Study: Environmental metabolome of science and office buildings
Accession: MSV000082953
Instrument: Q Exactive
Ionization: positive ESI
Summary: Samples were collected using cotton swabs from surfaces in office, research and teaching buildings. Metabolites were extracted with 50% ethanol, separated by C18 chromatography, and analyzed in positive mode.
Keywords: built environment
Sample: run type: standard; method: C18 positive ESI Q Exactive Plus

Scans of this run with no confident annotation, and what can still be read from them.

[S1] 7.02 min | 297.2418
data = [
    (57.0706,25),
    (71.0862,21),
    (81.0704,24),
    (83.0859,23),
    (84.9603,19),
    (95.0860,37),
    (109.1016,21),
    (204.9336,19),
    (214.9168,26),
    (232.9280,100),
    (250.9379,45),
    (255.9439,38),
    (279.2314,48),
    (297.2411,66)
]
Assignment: Losses from the precursor: H2O to 279.2314. Small ions: 109.1016 C8H13+, 95.0860 C7H11+, 83.0859 C6H11+, 81.0704 C6H9+, 71.0862 C5H11+, 57.0706 C4H9+.

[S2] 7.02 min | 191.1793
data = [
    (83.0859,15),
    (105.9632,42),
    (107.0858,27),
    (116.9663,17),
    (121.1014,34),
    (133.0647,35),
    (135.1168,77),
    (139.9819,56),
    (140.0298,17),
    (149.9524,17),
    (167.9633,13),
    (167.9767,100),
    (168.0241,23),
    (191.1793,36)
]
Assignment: Tentative composition C14H23+. Some main peaks are unassigned, so the spectrum may be mixed.

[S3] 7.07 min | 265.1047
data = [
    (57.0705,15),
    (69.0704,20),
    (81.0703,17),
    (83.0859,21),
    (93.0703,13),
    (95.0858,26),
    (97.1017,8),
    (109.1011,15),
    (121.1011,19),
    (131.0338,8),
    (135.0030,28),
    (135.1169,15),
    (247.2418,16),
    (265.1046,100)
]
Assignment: Small ions: 135.1169 C10H15+, 121.1011 C9H13+, 109.1011 C8H13+, 97.1017 C7H13+, 95.0858 C7H11+, 93.0703 C7H9+, 83.0859 C6H11+, 81.0703 C6H9+, 69.0704 C5H9+, 57.0705 C4H9+.

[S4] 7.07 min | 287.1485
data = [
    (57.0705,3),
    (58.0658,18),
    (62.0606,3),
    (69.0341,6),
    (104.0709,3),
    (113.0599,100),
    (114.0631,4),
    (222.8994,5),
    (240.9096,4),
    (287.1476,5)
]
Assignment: Tentatively C=C(C)C(=O)OCCOCCOCCOC(=O)C(=C)C or a related isomer (C14H22O6, [M+H]+).
Peaks:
m/z 69.0341 C4H5O+
m/z 113.0599 C6H9O2+ (C8H14O4 lost)
m/z 287.1476 C14H23O6+ precursor
Candidates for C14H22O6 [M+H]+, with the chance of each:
C=C(C)C(=O)OCCOCCOCCOC(=O)C(=C)C, p=0.39
something else, p=0.61

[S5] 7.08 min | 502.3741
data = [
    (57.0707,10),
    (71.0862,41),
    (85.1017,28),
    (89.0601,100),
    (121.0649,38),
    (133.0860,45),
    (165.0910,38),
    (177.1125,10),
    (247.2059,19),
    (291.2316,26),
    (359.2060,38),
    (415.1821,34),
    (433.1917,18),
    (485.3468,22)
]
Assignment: Tentatively CCCCCCCCCc1ccc(OCCOCCOCCOCCOCCOCCO)cc1 or a related isomer (C27H48O7, [M+NH4]+). Class: Phenol ethers.
Peaks:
m/z 57.0707 C4H9+
m/z 71.0862 C5H11+
m/z 85.1017 C6H13+
m/z 121.0649 C8H9O+
m/z 165.0910 C10H13O2+
m/z 247.2059 C17H27O+
m/z 359.2060 C18H31O7+ (C9H21N lost)
m/z 485.3468 C27H49O7+ (NH3 lost)
Candidates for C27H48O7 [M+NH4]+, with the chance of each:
CCCCCCCCCc1ccc(OCCOCCOCCOCCOCCOCCO)cc1, p=0.41
CCCCCCC(C)(C)c1ccc(OCCOCCOCCOCCOCCOCCO)cc1, p=0.15
CCCCCCCCCc1ccccc1OCCOCCOCCOCCOCCOCCO, p=0.05
something else, p=0.39

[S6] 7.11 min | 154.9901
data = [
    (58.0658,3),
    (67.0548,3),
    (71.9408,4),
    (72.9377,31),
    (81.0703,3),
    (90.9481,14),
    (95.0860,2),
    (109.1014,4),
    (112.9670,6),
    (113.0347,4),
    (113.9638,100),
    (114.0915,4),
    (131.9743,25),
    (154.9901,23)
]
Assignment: Reads as inorganic or metal-containing ion.

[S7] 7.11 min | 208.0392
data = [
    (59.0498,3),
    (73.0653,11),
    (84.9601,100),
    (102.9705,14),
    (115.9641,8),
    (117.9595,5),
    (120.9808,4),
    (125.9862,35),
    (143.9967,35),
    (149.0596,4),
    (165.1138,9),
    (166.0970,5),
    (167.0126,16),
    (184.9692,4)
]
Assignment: Probably not a sample metabolite as such: calcium adduct ion, CaC7H10N3O2+.

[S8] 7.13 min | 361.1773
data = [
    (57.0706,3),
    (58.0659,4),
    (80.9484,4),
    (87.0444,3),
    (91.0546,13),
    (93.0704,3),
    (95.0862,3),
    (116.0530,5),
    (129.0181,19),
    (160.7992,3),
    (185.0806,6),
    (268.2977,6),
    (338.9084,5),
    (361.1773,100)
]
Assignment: Small ions: 95.0862 C7H11+, 93.0704 C7H9+, 91.0546 C7H7+, 87.0444 C4H7O2+, 57.0706 C4H9+. Commonly read as 91.0546 (benzyl or tropylium), though other structures fit.

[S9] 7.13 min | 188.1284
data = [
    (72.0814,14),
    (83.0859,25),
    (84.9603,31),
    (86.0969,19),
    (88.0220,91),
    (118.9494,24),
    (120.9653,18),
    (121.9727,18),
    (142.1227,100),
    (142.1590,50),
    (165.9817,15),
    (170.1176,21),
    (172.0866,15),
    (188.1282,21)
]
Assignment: Likely formula C9H17NO3 ([M+H]+, ion C9H18NO3+).

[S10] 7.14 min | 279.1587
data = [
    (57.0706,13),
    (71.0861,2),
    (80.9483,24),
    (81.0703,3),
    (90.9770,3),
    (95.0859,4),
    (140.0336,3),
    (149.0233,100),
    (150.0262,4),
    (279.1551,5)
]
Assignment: Tentatively Dibutyl phthalate, CCCCOC(=O)c1ccccc1C(=O)OCCCC or a related isomer (C16H22O4, [M+H]+). Class: Benzene and substituted derivatives.
Peaks:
m/z 57.0706 C4H9+
m/z 149.0233 C8H5O3+ (C8H18O lost)
Candidates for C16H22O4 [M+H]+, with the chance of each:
Dibutyl phthalate, CCCCOC(=O)c1ccccc1C(=O)OCCCC, p=0.65
Diisobutyl phthalate, CC(C)COC(=O)c1ccccc1C(=O)OCC(C)C, p=0.08
something else, p=0.27

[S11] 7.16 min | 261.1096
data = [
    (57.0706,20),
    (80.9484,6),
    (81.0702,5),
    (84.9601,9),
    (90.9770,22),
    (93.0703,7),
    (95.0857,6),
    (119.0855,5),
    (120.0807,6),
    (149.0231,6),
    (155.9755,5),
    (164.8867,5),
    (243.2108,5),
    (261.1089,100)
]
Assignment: Small ions: 120.0807 C8H10N+, 119.0855 C9H11+, 95.0857 C7H11+, 93.0703 C7H9+, 81.0702 C6H9+, 57.0706 C4H9+. Commonly read as 120.0807 (phenylalanine immonium), though other structures fit.

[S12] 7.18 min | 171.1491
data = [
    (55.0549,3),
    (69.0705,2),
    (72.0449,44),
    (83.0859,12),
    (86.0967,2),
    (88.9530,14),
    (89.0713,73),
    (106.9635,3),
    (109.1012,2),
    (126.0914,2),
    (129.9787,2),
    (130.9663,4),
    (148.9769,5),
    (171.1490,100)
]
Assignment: Tentatively 3-Cyclohexyl-1,1-dimethylurea, CN(C)C(=O)NC1CCCCC1 (C9H18N2O, [M+H]+).
Peaks:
m/z 72.0449 C3H6NO+ (C6H13N lost)
m/z 83.0859 C6H11+ (C3H8N2O lost)
m/z 89.0713 C3H9N2O+ (C6H10 lost)
m/z 171.1490 C9H19N2O+ precursor
Candidates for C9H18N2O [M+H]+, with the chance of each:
3-Cyclohexyl-1,1-dimethylurea, CN(C)C(=O)NC1CCCCC1, p=0.54
something else, p=0.46

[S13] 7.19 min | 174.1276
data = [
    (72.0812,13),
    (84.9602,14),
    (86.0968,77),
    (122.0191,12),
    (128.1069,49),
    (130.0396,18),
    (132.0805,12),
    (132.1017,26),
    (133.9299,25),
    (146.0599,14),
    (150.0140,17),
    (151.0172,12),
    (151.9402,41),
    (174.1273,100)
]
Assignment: Tentative composition C12H16N+.

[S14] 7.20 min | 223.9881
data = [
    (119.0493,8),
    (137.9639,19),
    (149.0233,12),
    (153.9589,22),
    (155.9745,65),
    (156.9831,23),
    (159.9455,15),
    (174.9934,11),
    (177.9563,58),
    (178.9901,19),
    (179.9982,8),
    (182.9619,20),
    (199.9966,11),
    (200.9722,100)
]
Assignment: Reads as inorganic or metal-containing ion.

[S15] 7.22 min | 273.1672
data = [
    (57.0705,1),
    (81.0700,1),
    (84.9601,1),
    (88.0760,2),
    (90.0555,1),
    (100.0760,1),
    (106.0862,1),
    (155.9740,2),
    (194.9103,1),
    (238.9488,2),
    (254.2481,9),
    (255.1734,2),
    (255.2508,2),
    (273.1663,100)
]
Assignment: Small ions: 106.0862 C4H12NO2+, 100.0760 C5H10NO+, 88.0760 C4H10NO+, 81.0700 C6H9+, 57.0705 C4H9+.

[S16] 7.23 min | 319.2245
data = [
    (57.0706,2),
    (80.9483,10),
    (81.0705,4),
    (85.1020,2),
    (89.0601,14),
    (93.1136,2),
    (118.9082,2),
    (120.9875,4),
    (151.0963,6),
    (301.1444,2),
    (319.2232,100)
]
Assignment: The ion is C18H32NaO3+. Another ion of the same compound would help confirm this.

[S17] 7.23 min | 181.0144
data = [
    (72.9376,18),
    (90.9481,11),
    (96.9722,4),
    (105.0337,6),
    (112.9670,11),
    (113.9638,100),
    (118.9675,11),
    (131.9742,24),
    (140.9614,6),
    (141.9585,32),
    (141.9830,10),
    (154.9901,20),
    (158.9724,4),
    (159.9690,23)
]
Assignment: Reads as inorganic or metal-containing ion.

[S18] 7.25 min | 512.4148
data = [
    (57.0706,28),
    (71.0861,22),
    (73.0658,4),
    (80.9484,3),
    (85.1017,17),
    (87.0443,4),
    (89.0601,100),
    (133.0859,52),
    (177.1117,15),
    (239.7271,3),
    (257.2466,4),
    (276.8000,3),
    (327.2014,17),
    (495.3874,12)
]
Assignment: Tentatively Dodecylheptaglycol, CCCCCCCCCCCCOCCOCCOCCOCCOCCOCCOCCO or a related isomer (C26H54O8, [M+NH4]+).
Peaks:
m/z 57.0706 C4H9+
m/z 71.0861 C5H11+
m/z 85.1017 C6H13+
m/z 89.0601 C4H9O2+
m/z 133.0859 C6H13O3+
m/z 177.1117 C8H17O4+
m/z 327.2014 C14H31O8+ (C12H27N lost)
Candidates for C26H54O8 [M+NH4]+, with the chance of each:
Dodecylheptaglycol, CCCCCCCCCCCCOCCOCCOCCOCCOCCOCCOCCO, p=0.52
something else, p=0.48

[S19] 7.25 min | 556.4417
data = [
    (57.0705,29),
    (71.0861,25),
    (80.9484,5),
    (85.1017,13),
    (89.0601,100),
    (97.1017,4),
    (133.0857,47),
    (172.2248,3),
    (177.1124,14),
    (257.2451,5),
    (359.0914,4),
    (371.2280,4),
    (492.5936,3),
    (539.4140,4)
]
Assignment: Likely Octaethylene glycol monododecyl ether, CCCCCCCCCCCCOCCOCCOCCOCCOCCOCCOCCOCCO or a close isomer (C28H58O9, [M+NH4]+). Class: Organooxygen compounds.
Peaks:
m/z 57.0705 C4H9+
m/z 71.0861 C5H11+
m/z 85.1017 C6H13+
m/z 89.0601 C4H9O2+
m/z 97.1017 C7H13+
m/z 133.0857 C6H13O3+
m/z 177.1124 C8H17O4+
Candidates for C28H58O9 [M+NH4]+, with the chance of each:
Octaethylene glycol monododecyl ether, CCCCCCCCCCCCOCCOCCOCCOCCOCCOCCOCCOCCO, p=0.73
something else, p=0.27

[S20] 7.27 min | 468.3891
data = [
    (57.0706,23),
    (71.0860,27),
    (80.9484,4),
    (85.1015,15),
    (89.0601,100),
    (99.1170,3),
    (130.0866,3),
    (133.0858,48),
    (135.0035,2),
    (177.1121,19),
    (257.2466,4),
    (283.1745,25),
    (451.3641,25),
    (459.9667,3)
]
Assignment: Tentatively Hexaethylene glycol monododecyl ether, CCCCCCCCCCCCOCCOCCOCCOCCOCCOCCO or a related isomer (C24H50O7, [M+NH4]+). Class: Organooxygen compounds.
Peaks:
m/z 57.0706 C4H9+
m/z 71.0860 C5H11+
m/z 85.1015 C6H13+
m/z 451.3641 C24H51O7+ (NH3 lost)
Candidates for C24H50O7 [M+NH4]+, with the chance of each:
Hexaethylene glycol monododecyl ether, CCCCCCCCCCCCOCCOCCOCCOCCOCCOCCO, p=0.56
something else, p=0.44

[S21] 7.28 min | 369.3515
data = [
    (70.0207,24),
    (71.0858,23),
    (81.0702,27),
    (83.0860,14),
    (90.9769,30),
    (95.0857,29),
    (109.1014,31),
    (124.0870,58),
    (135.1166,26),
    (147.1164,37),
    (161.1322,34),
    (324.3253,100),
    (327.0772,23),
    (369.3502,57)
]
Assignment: Tentative composition C27H45+.

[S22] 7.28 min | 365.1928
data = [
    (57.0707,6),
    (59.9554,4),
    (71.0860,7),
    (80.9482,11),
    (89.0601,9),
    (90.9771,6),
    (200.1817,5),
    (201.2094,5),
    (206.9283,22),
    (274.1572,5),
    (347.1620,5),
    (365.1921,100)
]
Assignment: Tentative composition C18H30NaO6+. Another ion of the same compound would help confirm this.

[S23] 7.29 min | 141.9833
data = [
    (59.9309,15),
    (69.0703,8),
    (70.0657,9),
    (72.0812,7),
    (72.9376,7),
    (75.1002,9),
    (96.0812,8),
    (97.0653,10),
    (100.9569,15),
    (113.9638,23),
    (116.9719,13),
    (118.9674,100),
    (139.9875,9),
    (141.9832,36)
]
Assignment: Probably not a sample metabolite as such: copper adduct ion, CuC6H7+. A better scan would help confirm this.

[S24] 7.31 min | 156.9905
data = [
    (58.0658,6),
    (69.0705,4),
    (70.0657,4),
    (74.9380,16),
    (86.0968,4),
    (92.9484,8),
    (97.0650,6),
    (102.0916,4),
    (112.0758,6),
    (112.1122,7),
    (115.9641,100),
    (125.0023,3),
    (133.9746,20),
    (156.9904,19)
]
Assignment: Reads as inorganic or metal-containing ion.

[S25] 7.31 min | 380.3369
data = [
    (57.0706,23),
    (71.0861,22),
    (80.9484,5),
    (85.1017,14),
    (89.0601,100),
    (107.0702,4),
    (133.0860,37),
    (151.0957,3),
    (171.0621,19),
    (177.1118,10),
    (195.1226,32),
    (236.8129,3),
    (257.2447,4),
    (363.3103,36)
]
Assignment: Likely 3,6,9,12-Tetraoxatetracosan-1-ol, CCCCCCCCCCCCOCCOCCOCCOCCO or a close isomer (C20H42O5, [M+NH4]+).
Peaks:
m/z 57.0706 C4H9+
m/z 71.0861 C5H11+
m/z 85.1017 C6H13+
m/z 195.1226 C8H19O5+ (C12H27N lost)
m/z 363.3103 C20H43O5+ (NH3 lost)
Candidates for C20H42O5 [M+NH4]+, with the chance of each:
3,6,9,12-Tetraoxatetracosan-1-ol, CCCCCCCCCCCCOCCOCCOCCOCCO, p=0.79
2-[2-[2-[2-(5-methylundecoxy)ethoxy]ethoxy]ethoxy]ethanol, CCCCCCC(C)CCCCOCCOCCOCCOCCO, p=0.05
something else, p=0.16

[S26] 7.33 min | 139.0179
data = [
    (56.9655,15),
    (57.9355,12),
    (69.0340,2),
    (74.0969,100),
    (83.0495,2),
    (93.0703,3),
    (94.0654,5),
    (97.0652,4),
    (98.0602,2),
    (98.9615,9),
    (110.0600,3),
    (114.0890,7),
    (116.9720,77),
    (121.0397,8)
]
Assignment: Unassigned.

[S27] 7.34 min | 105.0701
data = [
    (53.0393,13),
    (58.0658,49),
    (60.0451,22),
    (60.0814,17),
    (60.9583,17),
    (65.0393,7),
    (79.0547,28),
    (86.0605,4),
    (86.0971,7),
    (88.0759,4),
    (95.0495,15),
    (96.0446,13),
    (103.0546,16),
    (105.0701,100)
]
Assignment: Small ions: 103.0546 C8H7+, 79.0547 C6H7+, 65.0393 C5H5+, 53.0393 C4H5+.

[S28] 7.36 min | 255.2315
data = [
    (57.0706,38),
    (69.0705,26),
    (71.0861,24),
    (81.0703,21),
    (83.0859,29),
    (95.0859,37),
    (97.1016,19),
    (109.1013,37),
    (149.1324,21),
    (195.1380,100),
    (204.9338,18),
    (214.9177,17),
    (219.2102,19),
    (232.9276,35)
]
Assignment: The ion is C16H31O2+. Class: Fatty Acyls.
Peaks:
m/z 57.0706 C4H9+ (C12H22O2 lost)
m/z 69.0705 C5H9+ (C11H22O2 lost)
m/z 71.0861 C5H11+ (C11H20O2 lost)
m/z 81.0703 C6H9+ (C10H22O2 lost)
m/z 83.0859 C6H11+ (C10H20O2 lost)
m/z 95.0859 C7H11+ (C9H20O2 lost)
m/z 97.1016 C7H13+ (C9H18O2 lost)
m/z 109.1013 C8H13+ (C8H18O2 lost)

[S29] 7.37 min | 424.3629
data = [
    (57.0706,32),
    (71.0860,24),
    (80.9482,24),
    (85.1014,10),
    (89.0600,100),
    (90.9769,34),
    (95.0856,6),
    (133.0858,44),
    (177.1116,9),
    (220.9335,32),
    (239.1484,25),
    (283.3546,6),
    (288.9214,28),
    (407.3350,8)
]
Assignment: Tentatively Laureth-5, CCCCCCCCCCCCOCCOCCOCCOCCOCCO or a related isomer (C22H46O6, [M+NH4]+). Class: Organooxygen compounds.
Peaks:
m/z 57.0706 C4H9+
m/z 71.0860 C5H11+
m/z 85.1014 C6H13+
m/z 95.0856 C7H11+
Candidates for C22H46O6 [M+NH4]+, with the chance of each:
Laureth-5, CCCCCCCCCCCCOCCOCCOCCOCCOCCO, p=0.65
CCCCCC(C)CCCCCOCCOCCOCCOCCOCCO, p=0.07
CCCCCCCCC(C)CCOCCOCCOCCOCCOCCO, p=0.06
CCCCCCC(C)CCCCOCCOCCOCCOCCOCCO, p=0.03
something else, p=0.19
